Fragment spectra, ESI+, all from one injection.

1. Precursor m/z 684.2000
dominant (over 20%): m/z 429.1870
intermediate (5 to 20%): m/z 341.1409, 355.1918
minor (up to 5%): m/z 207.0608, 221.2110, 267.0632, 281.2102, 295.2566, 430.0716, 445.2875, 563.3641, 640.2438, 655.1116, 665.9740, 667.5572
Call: Reads as siloxane background ion. This scan alone may not settle the call. Retention 1.4 min.

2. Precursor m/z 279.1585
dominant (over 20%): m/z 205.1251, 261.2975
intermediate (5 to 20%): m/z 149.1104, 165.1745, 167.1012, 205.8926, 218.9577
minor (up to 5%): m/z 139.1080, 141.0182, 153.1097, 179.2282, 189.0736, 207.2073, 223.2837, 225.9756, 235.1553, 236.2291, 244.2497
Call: Tentative composition C16H23O4+. This scan alone may not settle the call. Some main peaks are unassigned, so the spectrum may be mixed. Retention 1.6 min.

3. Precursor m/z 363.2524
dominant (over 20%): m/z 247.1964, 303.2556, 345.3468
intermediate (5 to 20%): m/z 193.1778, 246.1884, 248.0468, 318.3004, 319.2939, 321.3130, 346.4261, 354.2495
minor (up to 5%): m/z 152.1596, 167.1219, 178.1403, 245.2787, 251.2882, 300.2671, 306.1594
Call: Tentative composition C22H35O4+. This scan alone may not settle the call. Some main peaks are unassigned, so the spectrum may be mixed. Retention 1.7 min.

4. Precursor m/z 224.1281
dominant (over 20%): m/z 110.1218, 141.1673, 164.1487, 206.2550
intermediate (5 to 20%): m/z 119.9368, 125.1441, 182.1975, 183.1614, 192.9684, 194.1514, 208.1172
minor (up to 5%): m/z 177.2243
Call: Tentative composition C12H18NO3+. This scan alone may not settle the call. Some main peaks are unassigned, so the spectrum may be mixed. Retention 1.7 min.

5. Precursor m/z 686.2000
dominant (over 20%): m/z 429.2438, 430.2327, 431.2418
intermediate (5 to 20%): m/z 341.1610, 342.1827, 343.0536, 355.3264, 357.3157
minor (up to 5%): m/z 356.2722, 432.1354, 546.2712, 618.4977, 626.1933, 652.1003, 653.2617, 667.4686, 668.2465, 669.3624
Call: Reads as siloxane background ion. This scan alone may not settle the call. Retention 1.7 min.

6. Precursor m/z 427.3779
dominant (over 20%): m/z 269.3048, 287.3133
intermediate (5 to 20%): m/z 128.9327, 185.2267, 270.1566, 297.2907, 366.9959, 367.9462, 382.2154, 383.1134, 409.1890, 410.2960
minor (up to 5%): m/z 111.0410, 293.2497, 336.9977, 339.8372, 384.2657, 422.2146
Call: Tentative composition C26H51O4+. This scan alone may not settle the call. Retention 1.8 min.

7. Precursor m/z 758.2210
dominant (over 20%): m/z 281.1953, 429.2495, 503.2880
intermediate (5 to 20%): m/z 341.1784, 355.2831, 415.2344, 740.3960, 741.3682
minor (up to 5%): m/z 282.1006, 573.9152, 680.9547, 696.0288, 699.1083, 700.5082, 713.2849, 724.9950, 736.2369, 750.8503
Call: Reads as siloxane background ion. This scan alone may not settle the call. Retention 1.9 min.

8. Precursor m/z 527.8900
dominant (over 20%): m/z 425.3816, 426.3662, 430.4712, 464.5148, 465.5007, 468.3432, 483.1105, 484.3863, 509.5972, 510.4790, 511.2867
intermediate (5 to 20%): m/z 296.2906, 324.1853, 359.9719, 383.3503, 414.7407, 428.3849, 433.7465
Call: Reads as inorganic or metal-containing ion. This scan alone may not settle the call. Retention 2.0 min.

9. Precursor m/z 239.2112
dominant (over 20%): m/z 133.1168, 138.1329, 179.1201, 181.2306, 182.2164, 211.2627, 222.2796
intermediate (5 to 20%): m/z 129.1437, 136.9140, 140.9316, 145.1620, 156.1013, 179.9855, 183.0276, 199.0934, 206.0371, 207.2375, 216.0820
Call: The ion is C14H27N2O+. This scan alone may not settle the call. Some main peaks are unassigned, so the spectrum may be mixed. Retention 2.0 min.

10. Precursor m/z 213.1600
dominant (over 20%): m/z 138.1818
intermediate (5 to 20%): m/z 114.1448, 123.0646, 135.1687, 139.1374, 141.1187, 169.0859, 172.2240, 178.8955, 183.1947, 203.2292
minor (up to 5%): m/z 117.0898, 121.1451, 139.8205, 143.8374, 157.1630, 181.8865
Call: The ion is C11H21N2O2+. This scan alone may not settle the call. Some main peaks are unassigned, so the spectrum may be mixed. Retention 2.1 min.

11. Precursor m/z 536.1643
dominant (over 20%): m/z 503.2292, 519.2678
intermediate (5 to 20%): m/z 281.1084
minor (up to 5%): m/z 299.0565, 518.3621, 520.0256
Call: Reads as siloxane background ion. This scan alone may not settle the call. Retention 2.2 min.

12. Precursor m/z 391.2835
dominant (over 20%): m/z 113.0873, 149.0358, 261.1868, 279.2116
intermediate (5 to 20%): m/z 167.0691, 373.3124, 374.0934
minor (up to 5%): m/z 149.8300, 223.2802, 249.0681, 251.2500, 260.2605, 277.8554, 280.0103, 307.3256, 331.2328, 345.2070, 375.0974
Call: Tentative composition C24H39O4+. Some main peaks are unassigned, so the spectrum may be mixed. Retention 2.2 min.

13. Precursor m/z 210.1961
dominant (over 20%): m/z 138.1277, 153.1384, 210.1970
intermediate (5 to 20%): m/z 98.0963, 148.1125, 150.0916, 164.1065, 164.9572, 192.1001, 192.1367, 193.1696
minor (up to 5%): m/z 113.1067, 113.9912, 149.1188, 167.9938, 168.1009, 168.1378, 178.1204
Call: Tentative composition C12H24N3+. The call may need more than this one scan. Retention 2.2 min.
Annotated peaks: 210.1970: C12H24N3+ (precursor); 193.1696: C12H21N2+ (NH3 lost); 153.1384: C9H17N2+ (C3H7N lost); 138.1277: C9H16N+ (C3H8N2 lost); 98.0963: C6H12N+ (C6H12N2 lost)

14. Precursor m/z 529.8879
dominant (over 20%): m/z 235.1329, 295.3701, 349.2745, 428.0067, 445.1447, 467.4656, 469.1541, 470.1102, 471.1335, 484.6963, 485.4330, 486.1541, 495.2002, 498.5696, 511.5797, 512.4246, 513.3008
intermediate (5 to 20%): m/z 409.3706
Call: Reads as inorganic or metal-containing ion. This scan alone may not settle the call. Retention 2.3 min.

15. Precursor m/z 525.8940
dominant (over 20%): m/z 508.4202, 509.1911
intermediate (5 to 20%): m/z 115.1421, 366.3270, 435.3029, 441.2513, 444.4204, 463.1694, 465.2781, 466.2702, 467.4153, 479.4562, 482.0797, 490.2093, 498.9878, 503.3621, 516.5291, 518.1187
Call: Reads as inorganic or metal-containing ion. This scan alone may not settle the call. Retention 2.3 min.

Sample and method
Sample origin: Homo sapiens
MS platform: LTQ Orbitrap Velos
Study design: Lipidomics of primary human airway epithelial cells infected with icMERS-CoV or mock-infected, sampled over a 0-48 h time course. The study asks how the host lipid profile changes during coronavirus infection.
Treatment: mock infection
Material: primary human airway epithelial cells
Time: 0 h
Method: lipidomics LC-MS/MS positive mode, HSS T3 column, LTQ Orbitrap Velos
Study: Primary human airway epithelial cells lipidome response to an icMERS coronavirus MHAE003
